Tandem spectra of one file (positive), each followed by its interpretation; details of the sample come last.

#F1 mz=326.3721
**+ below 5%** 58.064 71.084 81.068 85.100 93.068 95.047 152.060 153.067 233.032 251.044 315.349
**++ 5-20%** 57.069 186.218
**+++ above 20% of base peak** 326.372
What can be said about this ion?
By mass alone: 58.064 C3H8N+, 57.069 C4H9+. RT 426 s.

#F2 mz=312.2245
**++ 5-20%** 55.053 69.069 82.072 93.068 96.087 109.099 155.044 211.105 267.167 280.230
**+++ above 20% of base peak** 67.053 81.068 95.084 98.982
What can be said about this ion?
By mass alone: 55.053 C4H7+. RT 432 s.

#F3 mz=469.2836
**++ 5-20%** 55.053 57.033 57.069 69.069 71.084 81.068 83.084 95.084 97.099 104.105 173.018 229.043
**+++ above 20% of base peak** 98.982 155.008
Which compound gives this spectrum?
By mass alone: 57.069 C4H9+, 55.053 C4H7+. RT 440 s.

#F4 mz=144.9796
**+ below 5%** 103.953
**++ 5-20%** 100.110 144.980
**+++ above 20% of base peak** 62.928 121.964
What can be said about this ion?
Reads as inorganic or metal-containing ion. RT 448 s.

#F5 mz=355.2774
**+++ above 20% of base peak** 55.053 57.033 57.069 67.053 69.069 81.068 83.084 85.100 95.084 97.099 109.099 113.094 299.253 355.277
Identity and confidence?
By mass alone: 57.069 C4H9+, 55.053 C4H7+. RT 450 s.

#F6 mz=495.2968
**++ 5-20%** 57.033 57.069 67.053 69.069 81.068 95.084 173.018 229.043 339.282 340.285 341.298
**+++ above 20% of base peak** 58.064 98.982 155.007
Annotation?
By mass alone: 57.069 C4H9+, 57.033 C3H5O+. RT 463 s.

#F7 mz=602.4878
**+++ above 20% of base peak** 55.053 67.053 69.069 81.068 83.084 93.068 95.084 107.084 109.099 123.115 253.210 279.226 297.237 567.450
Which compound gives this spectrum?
Neutral losses: H2O + NH3 to 567.450. By mass alone: 55.053 C4H7+. RT 465 s.

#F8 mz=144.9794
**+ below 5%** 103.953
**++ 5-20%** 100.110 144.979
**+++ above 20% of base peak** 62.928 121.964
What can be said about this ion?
Reads as inorganic or metal-containing ion. RT 488 s.

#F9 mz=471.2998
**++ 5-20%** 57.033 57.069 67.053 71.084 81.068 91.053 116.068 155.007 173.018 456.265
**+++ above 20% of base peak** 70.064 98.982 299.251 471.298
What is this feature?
By mass alone: 57.069 C4H9+, 57.033 C3H5O+. RT 493 s.

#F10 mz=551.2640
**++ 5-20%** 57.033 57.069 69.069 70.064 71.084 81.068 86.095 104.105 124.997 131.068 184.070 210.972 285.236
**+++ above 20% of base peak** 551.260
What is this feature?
By mass alone: 57.033 C3H5O+. RT 499 s.

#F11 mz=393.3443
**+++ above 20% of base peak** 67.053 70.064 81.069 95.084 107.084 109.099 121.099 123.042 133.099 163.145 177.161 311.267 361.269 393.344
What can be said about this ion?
Ion formula probably C24H45N2O2+. RT 500 s.

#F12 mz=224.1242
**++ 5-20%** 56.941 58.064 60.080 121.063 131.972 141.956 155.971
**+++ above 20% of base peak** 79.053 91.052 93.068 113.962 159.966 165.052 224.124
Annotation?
Neutral losses: C3H9N to 165.052. By mass alone: 58.064 C3H8N+. RT 504 s.

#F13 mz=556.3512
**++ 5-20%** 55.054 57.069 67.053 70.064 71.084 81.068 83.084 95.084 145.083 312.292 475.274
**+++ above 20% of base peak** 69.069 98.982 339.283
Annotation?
By mass alone: 57.069 C4H9+, 55.054 C4H7+. RT 504 s.

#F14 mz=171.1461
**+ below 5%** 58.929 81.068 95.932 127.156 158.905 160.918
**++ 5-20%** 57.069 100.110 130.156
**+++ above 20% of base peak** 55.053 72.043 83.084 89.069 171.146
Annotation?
Not annotated. RT 510 s.

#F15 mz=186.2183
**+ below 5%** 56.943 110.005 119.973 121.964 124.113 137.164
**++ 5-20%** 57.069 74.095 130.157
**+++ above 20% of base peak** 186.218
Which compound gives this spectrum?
Neutral losses: C4H8 to 130.157. RT 525 s.

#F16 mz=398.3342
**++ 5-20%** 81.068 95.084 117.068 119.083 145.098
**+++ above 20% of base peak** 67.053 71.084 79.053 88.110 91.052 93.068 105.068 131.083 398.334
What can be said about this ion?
Unassigned. RT 527 s.

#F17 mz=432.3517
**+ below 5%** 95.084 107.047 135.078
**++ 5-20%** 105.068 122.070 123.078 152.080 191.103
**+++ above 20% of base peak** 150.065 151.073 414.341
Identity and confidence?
Neutral losses: H2O to 414.341. By mass alone: 122.070 C6H8N3+. RT 534 s.

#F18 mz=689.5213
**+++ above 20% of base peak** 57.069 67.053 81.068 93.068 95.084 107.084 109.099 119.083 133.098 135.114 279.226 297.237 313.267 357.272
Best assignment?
By mass alone: 57.069 C4H9+. RT 534 s.

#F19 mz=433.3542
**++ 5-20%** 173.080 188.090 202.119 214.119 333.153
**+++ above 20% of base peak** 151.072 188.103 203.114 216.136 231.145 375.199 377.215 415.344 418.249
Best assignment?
By mass alone: 173.080 C8H13O4+. RT 539 s.

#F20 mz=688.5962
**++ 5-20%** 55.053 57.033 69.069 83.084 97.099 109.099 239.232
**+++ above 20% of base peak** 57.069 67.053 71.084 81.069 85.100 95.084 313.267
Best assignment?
By mass alone: 57.069 C4H9+, 57.033 C3H5O+, 55.053 C4H7+. RT 540 s.

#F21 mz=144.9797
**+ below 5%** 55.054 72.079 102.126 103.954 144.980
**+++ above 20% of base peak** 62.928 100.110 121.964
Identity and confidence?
Reads as inorganic or metal-containing ion. RT 542 s.

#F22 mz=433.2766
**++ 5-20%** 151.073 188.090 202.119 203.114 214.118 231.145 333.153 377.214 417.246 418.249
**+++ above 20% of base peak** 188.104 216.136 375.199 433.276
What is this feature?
Neutral losses: C4H8 to 377.214. RT 544 s.

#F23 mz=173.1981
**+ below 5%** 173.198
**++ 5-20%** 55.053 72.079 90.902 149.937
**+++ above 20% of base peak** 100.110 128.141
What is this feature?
Neutral losses: C2H7N to 128.141. RT 564 s.

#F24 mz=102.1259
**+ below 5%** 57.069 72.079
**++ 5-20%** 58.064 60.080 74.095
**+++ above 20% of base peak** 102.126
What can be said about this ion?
Neutral losses: C2H4 to 74.095, C3H6 to 60.080, C2H7N to 57.069. RT 571 s.

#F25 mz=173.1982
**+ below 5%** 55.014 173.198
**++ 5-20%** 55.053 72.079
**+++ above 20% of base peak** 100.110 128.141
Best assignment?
Neutral losses: C2H7N to 128.141. RT 594 s.

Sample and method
Organism or sample type: Mus musculus
MS platform: Q Exactive
Material: feces
Strain: C57BL/6J
Method: Q Exactive
Study: Hyperglycemic Gut Antibiotic Resilience
Tags: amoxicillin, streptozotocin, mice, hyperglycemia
